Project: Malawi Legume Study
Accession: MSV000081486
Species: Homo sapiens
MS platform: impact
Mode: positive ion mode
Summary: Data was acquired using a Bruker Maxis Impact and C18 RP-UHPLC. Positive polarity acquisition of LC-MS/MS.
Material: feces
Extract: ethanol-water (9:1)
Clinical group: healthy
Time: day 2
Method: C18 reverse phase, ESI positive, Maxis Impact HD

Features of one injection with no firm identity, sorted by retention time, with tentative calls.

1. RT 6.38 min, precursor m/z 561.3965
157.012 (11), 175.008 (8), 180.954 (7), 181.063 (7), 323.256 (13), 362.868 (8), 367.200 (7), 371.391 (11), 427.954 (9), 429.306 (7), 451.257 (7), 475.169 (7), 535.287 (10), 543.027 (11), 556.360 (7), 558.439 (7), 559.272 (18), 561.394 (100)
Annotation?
Tentative composition C28H58NaO9+.

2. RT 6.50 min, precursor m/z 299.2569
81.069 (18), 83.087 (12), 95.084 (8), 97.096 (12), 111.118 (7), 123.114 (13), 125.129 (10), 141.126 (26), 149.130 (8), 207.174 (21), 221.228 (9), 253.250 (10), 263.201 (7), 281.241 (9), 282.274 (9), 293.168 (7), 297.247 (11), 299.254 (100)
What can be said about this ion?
Precursor loses CH2O2 to 253.250. By mass alone: 83.087 C6H11+. No formula scored well. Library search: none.

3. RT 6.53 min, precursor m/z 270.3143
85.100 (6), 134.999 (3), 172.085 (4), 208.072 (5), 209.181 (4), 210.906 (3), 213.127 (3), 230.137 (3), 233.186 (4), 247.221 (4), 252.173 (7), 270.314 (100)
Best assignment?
Ion formula C18H40N+; adduct and structure open. A better scan would help confirm this.

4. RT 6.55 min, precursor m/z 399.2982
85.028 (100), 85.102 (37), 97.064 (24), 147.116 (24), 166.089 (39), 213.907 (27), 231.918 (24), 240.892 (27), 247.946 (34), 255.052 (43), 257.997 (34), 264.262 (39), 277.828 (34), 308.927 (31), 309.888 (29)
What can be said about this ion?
By mass alone: 85.102 C6H13+, 85.028 C4H5O2+. No formula scored well. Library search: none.

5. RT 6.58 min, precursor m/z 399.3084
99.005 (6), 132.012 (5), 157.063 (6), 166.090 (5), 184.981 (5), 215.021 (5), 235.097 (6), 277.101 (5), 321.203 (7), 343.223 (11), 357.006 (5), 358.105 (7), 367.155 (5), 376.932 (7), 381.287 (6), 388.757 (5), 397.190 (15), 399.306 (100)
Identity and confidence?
Ion formula C21H44NaO5+; adduct and structure open. This ion alone may not settle the call.

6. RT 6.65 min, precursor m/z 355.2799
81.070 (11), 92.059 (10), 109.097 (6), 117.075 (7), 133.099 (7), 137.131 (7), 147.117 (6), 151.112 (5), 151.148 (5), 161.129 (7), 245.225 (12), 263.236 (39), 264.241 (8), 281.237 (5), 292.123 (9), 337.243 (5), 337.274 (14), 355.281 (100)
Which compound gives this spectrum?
By mass alone: 151.148 C11H19+, 147.117 C11H15+, 81.070 C6H9+. No formula scored well. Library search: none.

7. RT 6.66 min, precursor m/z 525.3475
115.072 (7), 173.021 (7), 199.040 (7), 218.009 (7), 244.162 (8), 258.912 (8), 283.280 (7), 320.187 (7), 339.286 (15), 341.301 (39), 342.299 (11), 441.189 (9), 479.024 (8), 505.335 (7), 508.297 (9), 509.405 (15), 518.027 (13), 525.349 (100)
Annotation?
No formula scored well. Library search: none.

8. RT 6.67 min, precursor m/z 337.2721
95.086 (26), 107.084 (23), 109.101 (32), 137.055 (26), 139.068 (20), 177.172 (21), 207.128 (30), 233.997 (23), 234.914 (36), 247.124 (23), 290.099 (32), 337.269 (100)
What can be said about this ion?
Ion formula C21H37O3+; adduct and structure open. A better scan would help confirm this.
